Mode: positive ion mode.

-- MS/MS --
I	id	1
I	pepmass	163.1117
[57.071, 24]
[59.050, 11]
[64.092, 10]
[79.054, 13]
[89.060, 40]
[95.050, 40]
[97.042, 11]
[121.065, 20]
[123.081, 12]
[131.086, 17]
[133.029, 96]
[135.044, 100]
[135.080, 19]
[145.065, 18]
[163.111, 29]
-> Best ion formula, uncertain: C11H15O+. This spectrum alone may not be enough to confirm it. Elutes at 3 s.

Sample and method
Instrument: LTQ Orbitrap
Study design: Pure natural compounds isolated from plants by a company were analysed by LC-MS/MS for spectral library building. There is no comparative experimental design.
Material: pure plant-derived natural compound
Run type: standard
Method: pos ionization mode, LTQ Orbitrap
Study: MSMS-Chooser-[PF017796-01]
MassIVE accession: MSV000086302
